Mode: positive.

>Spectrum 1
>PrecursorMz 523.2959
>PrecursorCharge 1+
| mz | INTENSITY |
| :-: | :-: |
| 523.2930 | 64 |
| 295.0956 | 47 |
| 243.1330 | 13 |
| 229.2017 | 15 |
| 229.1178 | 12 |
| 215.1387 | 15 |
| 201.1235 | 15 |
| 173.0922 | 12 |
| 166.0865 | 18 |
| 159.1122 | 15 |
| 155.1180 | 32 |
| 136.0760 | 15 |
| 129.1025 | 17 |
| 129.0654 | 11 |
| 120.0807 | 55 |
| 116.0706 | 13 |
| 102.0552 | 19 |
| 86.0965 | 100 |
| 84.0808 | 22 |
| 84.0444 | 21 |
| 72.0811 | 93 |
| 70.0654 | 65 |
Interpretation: Fragments with one fitting formula: 155.1180 C8H15N2O+, 136.0760 C8H10NO+, 129.1025 C6H13N2O+, 129.0654 C5H9N2O2+, 120.0807 C8H10N+, 116.0706 C5H10NO2+, 102.0552 C4H8NO2+, 86.0965 C5H12N+, 84.0808 C5H10N+, 84.0444 C4H6NO+, 72.0811 C4H10N+, 70.0654 C4H8N+. Candidate ion formulas, none certain: C22H43N4O10+ (93% of fragment height). RT = 130 s

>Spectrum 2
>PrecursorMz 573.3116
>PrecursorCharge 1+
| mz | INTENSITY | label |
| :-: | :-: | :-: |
| 309.0965 | 15 |  |
| 247.1109 | 11 | C18H15O+ |
| 244.0921 | 10 | C9H14N3O5+ |
| 229.1548 | 10 | C11H21N2O3+ |
| 228.1339 | 11 | C10H18N3O3+ |
| 215.1389 | 9 | C10H19N2O3+ |
| 201.1231 | 9 | C9H17N2O3+ |
| 187.1075 | 9 | C8H15N2O3+ |
| 178.0577 | 8 |  |
| 177.0544 | 100 | C10H9O3+ |
| 145.0283 | 16 | C9H5O2+ |
| 136.0755 | 21 | C8H10NO+ |
| 129.1022 | 13 | C6H13N2O+ |
| 120.0806 | 10 | C8H10N+ |
| 102.0548 | 11 | C4H8NO2+ |
| 101.0709 | 9 | C4H9N2O+ |
| 97.0285 | 15 | C5H5O2+ |
| 86.0965 | 82 | C5H12N+ |
| 84.0810 | 15 | C5H10N+ |
| 84.0444 | 12 | C4H6NO+ |
| 72.0810 | 47 | C4H10N+ |
| 70.0654 | 58 | C4H8N+ |
Interpretation: Ion formula probably C26H45N4O10+. Another ion of the same compound would help confirm this. (p = 0.54). RT = 133 s

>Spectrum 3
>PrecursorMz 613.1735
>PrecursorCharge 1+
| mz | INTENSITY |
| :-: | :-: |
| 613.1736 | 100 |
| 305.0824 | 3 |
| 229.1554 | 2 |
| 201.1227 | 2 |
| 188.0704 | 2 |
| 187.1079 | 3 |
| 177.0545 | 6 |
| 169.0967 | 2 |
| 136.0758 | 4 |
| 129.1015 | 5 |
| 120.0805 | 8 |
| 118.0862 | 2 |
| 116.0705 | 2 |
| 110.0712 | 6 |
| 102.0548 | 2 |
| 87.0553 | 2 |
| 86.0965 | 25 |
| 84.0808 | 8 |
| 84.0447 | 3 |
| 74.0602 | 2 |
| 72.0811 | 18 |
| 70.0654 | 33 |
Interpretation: Fragments with one fitting formula: 136.0758 C8H10NO+, 120.0805 C8H10N+, 118.0862 C5H12NO2+, 116.0705 C5H10NO2+, 102.0548 C4H8NO2+, 87.0553 C3H7N2O+, 86.0965 C5H12N+, 84.0808 C5H10N+, 84.0447 C4H6NO+, 74.0602 C3H8NO+, 72.0811 C4H10N+, 70.0654 C4H8N+. RT = 134 s

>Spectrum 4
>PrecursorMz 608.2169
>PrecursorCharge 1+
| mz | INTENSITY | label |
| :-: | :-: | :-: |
| 310.0990 | 6 |  |
| 309.0958 | 35 | C15H17O7+ |
| 178.0577 | 10 |  |
| 177.0544 | 100 | C10H9O3+ |
| 145.0282 | 10 | C9H5O2+ |
| 97.0284 | 6 | C5H5O2+ |
| 86.0964 | 4 |  |
| 70.0654 | 4 |  |
Interpretation: Tentatively COc1cc(C=CC(=O)OCC2OC(OC3C(O)COC(OC4COC(O)C(O)C4O)C3O)C(O)C2O)ccc1O or a related isomer (C25H34O16, [M+NH4]+). Class: Cinnamic acids and derivatives. (p = 0.52). RT = 134 s

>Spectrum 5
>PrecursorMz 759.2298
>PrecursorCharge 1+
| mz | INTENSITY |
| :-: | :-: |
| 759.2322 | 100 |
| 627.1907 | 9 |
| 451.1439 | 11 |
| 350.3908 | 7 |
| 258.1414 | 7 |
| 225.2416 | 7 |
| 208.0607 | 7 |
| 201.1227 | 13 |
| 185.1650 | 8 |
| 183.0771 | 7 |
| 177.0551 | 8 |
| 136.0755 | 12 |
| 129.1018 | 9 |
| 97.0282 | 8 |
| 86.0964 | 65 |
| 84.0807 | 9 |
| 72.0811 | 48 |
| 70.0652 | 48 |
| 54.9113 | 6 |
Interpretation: Mass differences fit C5H8O4 to 627.1907. Fragments with one fitting formula: 86.0964 C5H12N+, 84.0807 C5H10N+, 72.0811 C4H10N+, 70.0652 C4H8N+. Candidate ion formulas, none certain: C28H43N2O22+ (88% of fragment height). RT = 134 s

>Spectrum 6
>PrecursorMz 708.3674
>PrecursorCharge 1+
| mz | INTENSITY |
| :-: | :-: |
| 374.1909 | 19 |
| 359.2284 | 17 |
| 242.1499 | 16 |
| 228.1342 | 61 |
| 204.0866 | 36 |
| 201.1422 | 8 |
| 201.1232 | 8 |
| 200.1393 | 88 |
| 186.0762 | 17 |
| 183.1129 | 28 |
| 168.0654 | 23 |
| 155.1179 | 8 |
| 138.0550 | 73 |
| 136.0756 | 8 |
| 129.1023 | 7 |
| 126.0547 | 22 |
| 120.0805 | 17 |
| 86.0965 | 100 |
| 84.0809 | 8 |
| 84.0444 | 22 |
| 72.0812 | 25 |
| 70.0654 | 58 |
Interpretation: Fragments with one fitting formula: 155.1179 C8H15N2O+, 138.0550 C7H8NO2+, 129.1023 C6H13N2O+, 120.0805 C8H10N+, 86.0965 C5H12N+, 84.0809 C5H10N+, 84.0444 C4H6NO+, 72.0812 C4H10N+, 70.0654 C4H8N+. RT = 136 s

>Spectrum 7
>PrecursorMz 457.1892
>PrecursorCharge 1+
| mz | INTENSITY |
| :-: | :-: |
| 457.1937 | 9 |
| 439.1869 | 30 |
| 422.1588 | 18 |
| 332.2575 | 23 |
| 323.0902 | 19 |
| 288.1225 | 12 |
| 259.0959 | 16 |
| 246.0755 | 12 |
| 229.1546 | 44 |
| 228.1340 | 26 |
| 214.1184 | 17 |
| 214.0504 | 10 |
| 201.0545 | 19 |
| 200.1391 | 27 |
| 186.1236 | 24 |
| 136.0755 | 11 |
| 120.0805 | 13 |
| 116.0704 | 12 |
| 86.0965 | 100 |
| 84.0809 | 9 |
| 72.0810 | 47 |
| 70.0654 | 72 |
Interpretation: Fragments with one fitting formula: 120.0805 C8H10N+, 116.0704 C5H10NO2+, 86.0965 C5H12N+, 84.0809 C5H10N+, 72.0810 C4H10N+, 70.0654 C4H8N+. Candidate ion formulas, none certain: C23H29N4O4S+ (85% of fragment height). RT = 144 s

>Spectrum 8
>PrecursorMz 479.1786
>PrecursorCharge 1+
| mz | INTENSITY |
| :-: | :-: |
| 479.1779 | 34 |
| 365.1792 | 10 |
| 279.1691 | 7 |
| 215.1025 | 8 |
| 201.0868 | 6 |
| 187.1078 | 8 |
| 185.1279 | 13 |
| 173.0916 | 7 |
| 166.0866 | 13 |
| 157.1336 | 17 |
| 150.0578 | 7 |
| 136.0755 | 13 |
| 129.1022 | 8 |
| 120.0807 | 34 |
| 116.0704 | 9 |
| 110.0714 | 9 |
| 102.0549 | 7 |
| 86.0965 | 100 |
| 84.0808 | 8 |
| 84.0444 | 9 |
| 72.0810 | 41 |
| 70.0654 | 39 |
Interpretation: Fragments with one fitting formula: 173.0916 C7H13N2O3+, 157.1336 C8H17N2O+, 120.0807 C8H10N+, 116.0704 C5H10NO2+, 102.0549 C4H8NO2+, 86.0965 C5H12N+, 84.0808 C5H10N+, 84.0444 C4H6NO+, 72.0810 C4H10N+, 70.0654 C4H8N+. Candidate ion formulas, none certain: C18H31N4O9S+ (100% of fragment height). RT = 147 s

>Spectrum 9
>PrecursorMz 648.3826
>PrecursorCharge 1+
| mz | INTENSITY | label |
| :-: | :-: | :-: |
| 447.3472 | 5 |  |
| 177.1123 | 10 | C8H17O4+ |
| 173.0807 | 5 | C8H13O4+ |
| 155.0701 | 21 | C8H11O3+ |
| 137.0594 | 5 | C8H9O2+ |
| 136.0753 | 5 |  |
| 133.0858 | 60 | C6H13O3+ |
| 131.0698 | 5 | C6H11O3+ |
| 125.0599 | 8 | C7H9O2+ |
| 120.0806 | 6 |  |
| 111.0438 | 17 | C6H7O2+ |
| 110.0710 | 5 |  |
| 99.0440 | 31 | C5H7O2+ |
| 89.0597 | 100 | C4H9O2+ |
| 87.0441 | 34 | C4H7O2+ |
| 86.0964 | 18 |  |
| 84.0810 | 5 |  |
| 83.0493 | 8 | C5H7O+ |
| 73.0287 | 6 | C3H5O2+ |
| 72.0811 | 12 |  |
| 70.0654 | 19 |  |
| 69.0338 | 13 | C4H5O+ |
Interpretation: C28H58NO15+; most likely C28H54O15 as [M+NH4]+. No structure assigned. (p = 0.83). RT = 149 s

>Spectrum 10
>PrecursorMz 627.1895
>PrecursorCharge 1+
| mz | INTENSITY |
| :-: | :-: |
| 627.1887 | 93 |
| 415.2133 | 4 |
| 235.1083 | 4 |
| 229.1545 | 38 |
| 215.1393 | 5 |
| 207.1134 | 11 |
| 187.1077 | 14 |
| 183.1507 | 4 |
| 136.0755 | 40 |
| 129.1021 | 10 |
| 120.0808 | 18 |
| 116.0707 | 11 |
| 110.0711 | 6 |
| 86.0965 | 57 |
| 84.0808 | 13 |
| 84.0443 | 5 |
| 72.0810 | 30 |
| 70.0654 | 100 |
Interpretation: Fragments with one fitting formula: 120.0808 C8H10N+, 116.0707 C5H10NO2+, 110.0711 C5H8N3+, 86.0965 C5H12N+, 84.0808 C5H10N+, 84.0443 C4H6NO+, 72.0810 C4H10N+, 70.0654 C4H8N+. RT = 149 s

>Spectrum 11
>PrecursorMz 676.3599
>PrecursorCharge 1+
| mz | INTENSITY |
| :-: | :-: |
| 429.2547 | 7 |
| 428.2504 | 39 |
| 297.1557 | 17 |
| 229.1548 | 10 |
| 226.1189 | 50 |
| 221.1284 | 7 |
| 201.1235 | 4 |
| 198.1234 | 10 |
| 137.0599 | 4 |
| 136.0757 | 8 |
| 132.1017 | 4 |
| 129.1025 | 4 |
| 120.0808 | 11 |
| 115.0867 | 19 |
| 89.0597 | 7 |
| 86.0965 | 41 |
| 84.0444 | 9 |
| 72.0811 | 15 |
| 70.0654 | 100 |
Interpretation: Fragments with one fitting formula: 120.0808 C8H10N+, 115.0867 C5H11N2O+, 89.0597 C4H9O2+, 86.0965 C5H12N+, 84.0444 C4H6NO+, 72.0811 C4H10N+, 70.0654 C4H8N+. RT = 153 s

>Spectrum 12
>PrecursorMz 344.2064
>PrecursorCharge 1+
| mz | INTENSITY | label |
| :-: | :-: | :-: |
| 285.1108 | 15 |  |
| 185.1653 | 22 |  |
| 165.0759 | 42 | C6H13O5+ |
| 163.0751 | 20 | C10H11O2+ |
| 147.0654 | 21 | C6H11O4+ |
| 137.0598 | 8 | C8H9O2+ |
| 135.0804 | 84 | C9H11O+ |
| 132.1019 | 16 | C6H14NO2+ |
| 129.0548 | 36 | C6H9O3+ |
| 120.0811 | 10 | C8H10N+ |
| 119.0857 | 10 | C9H11+ |
| 116.0706 | 19 | C5H10NO2+ |
| 111.0441 | 10 | C6H7O2+ |
| 107.0857 | 20 | C8H11+ |
| 105.0335 | 18 | C7H5O+ |
| 86.0965 | 100 | C5H12N+ |
| 84.0808 | 21 | C5H10N+ |
| 84.0446 | 9 | C4H6NO+ |
| 83.0492 | 13 | C5H7O+ |
| 72.0811 | 35 | C4H10N+ |
| 70.0654 | 44 | C4H8N+ |
| 69.0338 | 32 | C4H5O+ |
Interpretation: Ion formula probably C17H30NO6+. This spectrum alone may not be enough to confirm it. (p = 0.56). RT = 155 s

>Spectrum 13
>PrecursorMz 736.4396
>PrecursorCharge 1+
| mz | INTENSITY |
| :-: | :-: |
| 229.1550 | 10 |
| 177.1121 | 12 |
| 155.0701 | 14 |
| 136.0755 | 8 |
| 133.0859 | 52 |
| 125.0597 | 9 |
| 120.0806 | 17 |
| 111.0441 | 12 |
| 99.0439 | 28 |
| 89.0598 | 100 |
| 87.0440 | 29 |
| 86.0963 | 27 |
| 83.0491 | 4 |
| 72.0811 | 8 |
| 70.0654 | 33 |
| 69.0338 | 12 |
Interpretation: Fragments with one fitting formula: 133.0859 C6H13O3+, 125.0597 C7H9O2+, 120.0806 C8H10N+, 111.0441 C6H7O2+, 89.0598 C4H9O2+, 87.0440 C4H7O2+, 86.0963 C5H12N+, 72.0811 C4H10N+, 70.0654 C4H8N+, 69.0338 C4H5O+. RT = 157 s

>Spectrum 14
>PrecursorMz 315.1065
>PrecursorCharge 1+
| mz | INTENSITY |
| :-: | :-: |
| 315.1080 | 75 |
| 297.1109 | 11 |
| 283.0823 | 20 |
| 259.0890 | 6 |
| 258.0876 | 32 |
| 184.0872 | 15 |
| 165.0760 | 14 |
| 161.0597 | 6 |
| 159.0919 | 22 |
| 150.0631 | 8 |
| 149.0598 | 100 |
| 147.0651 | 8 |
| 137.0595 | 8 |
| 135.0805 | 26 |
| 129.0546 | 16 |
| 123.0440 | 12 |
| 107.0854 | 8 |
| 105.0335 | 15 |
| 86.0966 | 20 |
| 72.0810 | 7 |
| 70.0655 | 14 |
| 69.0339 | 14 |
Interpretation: Fragments with one fitting formula: 159.0919 C10H11N2+, 135.0805 C9H11O+, 129.0546 C6H9O3+, 107.0854 C8H11+, 86.0966 C5H12N+, 72.0810 C4H10N+, 70.0655 C4H8N+, 69.0339 C4H5O+. RT = 157 s

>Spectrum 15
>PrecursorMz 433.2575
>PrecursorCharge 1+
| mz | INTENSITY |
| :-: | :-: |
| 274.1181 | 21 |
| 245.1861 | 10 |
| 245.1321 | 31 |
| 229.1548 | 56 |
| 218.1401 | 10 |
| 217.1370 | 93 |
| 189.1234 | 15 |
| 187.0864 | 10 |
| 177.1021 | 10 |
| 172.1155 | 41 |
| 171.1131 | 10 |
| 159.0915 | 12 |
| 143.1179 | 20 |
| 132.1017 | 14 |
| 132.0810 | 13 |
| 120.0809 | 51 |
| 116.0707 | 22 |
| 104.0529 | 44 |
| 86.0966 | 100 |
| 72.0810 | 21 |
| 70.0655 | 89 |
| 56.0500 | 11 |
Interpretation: Fragments with one fitting formula: 159.0915 C10H11N2+, 143.1179 C7H15N2O+, 132.0810 C9H10N+, 120.0809 C8H10N+, 116.0707 C5H10NO2+, 86.0966 C5H12N+, 72.0810 C4H10N+, 70.0655 C4H8N+, 56.0500 C3H6N+. RT = 161 s

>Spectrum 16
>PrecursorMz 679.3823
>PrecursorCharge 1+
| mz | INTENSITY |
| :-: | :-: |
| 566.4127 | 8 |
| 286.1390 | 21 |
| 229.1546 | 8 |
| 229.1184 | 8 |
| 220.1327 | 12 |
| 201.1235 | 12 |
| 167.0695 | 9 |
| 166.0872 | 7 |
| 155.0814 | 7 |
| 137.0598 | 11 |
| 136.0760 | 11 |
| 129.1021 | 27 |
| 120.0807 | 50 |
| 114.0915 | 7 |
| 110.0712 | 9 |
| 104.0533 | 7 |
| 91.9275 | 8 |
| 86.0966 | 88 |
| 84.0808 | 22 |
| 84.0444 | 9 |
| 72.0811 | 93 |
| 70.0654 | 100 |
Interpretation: Fragments with one fitting formula: 136.0760 C8H10NO+, 120.0807 C8H10N+, 114.0915 C6H12NO+, 86.0966 C5H12N+, 84.0808 C5H10N+, 84.0444 C4H6NO+, 72.0811 C4H10N+, 70.0654 C4H8N+. RT = 164 s

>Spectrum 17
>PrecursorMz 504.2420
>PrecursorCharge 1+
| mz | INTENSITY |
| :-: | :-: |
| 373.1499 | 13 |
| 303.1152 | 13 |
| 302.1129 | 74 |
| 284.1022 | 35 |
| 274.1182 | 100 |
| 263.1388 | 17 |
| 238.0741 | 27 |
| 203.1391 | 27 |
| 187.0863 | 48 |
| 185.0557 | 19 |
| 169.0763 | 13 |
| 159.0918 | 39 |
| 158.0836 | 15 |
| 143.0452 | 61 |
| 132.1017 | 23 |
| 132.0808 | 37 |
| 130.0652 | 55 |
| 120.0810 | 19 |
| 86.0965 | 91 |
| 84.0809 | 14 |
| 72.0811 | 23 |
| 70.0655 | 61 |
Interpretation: Fragments with one fitting formula: 159.0918 C10H11N2+, 143.0452 C5H7N2O3+, 132.0808 C9H10N+, 130.0652 C9H8N+, 120.0810 C8H10N+, 86.0965 C5H12N+, 84.0809 C5H10N+, 72.0811 C4H10N+, 70.0655 C4H8N+. RT = 165 s

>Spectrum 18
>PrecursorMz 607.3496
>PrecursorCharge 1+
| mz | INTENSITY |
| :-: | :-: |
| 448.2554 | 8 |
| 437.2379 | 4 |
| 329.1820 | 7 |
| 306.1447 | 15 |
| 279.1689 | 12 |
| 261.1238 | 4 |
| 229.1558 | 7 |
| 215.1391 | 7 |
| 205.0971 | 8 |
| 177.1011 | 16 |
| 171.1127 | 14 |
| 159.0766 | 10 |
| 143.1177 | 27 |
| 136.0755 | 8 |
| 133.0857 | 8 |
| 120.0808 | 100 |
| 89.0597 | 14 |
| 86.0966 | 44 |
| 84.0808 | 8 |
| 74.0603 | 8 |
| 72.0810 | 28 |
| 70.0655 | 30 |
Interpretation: Fragments with one fitting formula: 120.0808 C8H10N+, 89.0597 C4H9O2+, 86.0966 C5H12N+, 84.0808 C5H10N+, 74.0603 C3H8NO+, 72.0810 C4H10N+, 70.0655 C4H8N+. RT = 166 s

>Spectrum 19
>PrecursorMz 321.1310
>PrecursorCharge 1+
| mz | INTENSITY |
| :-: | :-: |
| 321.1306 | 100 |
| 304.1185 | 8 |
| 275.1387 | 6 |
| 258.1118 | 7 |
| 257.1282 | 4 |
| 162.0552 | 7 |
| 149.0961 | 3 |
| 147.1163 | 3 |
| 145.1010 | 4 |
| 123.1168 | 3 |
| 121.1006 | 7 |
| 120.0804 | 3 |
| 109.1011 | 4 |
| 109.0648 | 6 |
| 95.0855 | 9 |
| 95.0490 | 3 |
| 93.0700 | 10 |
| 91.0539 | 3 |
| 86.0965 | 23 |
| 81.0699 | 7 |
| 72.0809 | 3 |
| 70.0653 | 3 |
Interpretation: Fragments with one fitting formula: 149.0961 C10H13O+, 147.1163 C11H15+, 145.1010 C11H13+, 123.1168 C9H15+, 121.1006 C9H13+, 120.0804 C8H10N+, 109.1011 C8H13+, 109.0648 C7H9O+, 95.0855 C7H11+, 93.0700 C7H9+, 91.0539 C7H7+, 86.0965 C5H12N+, 81.0699 C6H9+, 72.0809 C4H10N+, 70.0653 C4H8N+. RT = 169 s

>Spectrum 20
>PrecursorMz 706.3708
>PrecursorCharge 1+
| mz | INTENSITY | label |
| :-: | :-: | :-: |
| 613.3579 | 7 |  |
| 422.1570 | 8 | C20H20N7O4+ |
| 385.3352 | 7 |  |
| 351.0856 | 29 |  |
| 325.1069 | 29 |  |
| 323.0888 | 8 | C15H11N6O3+ |
| 308.0680 | 32 |  |
| 268.2957 | 8 |  |
| 243.7807 | 7 |  |
| 177.0547 | 25 | C10H9O3+ |
| 175.0386 | 9 | C10H7O3+ |
| 159.0916 | 7 | C10H11N2+ |
| 149.0591 | 8 | C9H9O2+ |
| 137.0594 | 27 | C8H9O2+ |
| 129.1017 | 9 | C6H13N2O+ |
| 120.0808 | 56 | C8H10N+ |
| 115.0866 | 8 | C5H11N2O+ |
| 86.0964 | 100 | C5H12N+ |
| 84.0809 | 11 | C5H10N+ |
| 84.0446 | 8 | C4H6NO+ |
| 72.0810 | 64 | C4H10N+ |
| 70.0654 | 71 | C4H8N+ |
Interpretation: Ion formula probably C40H48N7O5+. (p = 0.53). RT = 173 s

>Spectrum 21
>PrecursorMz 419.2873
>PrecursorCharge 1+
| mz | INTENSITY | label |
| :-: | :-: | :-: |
| 419.2878 | 100 | precursor |
| 402.2846 | 1 |  |
| 401.2769 | 2 | C22H38N2NaO3+ |
| 383.0882 | 2 |  |
| 321.2422 | 1 | C20H33O3+ |
| 201.1236 | 1 | C9H17N2O3+ |
| 193.0856 | 1 | C11H13O3+ |
| 149.0232 | 2 | C8H5O3+ |
| 137.0598 | 2 | C8H9O2+ |
| 133.1003 | 1 | C10H13+ |
| 121.1010 | 2 | C9H13+ |
| 120.0808 | 3 | C8H10N+ |
| 116.0704 | 1 | C5H10NO2+ |
| 107.0849 | 1 | C8H11+ |
| 86.0965 | 17 | C5H12N+ |
| 84.0808 | 5 | C5H10N+ |
| 84.0447 | 2 | C4H6NO+ |
| 81.0699 | 2 | C6H9+ |
| 72.0811 | 8 | C4H10N+ |
| 71.0858 | 2 | C5H11+ |
| 70.0654 | 10 | C4H8N+ |
| 69.0703 | 1 | C5H9+ |
Interpretation: Ion formula probably C22H40N2NaO4+. Another ion of the same compound would help confirm this. (p = 0.63). RT = 179 s

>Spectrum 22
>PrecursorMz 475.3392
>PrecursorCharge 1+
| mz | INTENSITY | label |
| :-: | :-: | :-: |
| 475.3398 | 14 | precursor |
| 343.2222 | 26 | C17H31N2O5+ |
| 312.2247 | 14 |  |
| 311.2206 | 72 | C18H31O4+ |
| 294.2133 | 19 |  |
| 293.2101 | 100 |  |
| 275.1995 | 17 |  |
| 271.2013 | 55 | C14H27N2O3+ |
| 211.1323 | 21 | C12H19O3+ |
| 189.1238 | 34 | C8H17N2O3+ |
| 185.1282 | 31 | C9H17N2O2+ |
| 173.1165 | 18 | C9H17O3+ |
| 147.1121 | 28 | C6H15N2O2+ |
| 139.1115 | 24 | C9H15O+ |
| 130.0859 | 46 | C6H12NO2+ |
| 128.0705 | 26 | C6H10NO2+ |
| 120.0804 | 29 | C8H10N+ |
| 116.0703 | 26 | C5H10NO2+ |
| 86.0966 | 50 | C5H12N+ |
| 84.0809 | 70 | C5H10N+ |
| 72.0809 | 22 | C4H10N+ |
| 70.0655 | 39 | C4H8N+ |
Interpretation: Ion formula probably C24H47N2O7+. (p = 0.59). RT = 179 s

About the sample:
Source: Mus musculus
Mass spectrometer: Q Exactive
Strain: C57BL/6N
Material: feces
Method: C18 UHPLC, Q Exactive, positive mode
Project: Mouse Sleep Disruption Study and Intervation
Repository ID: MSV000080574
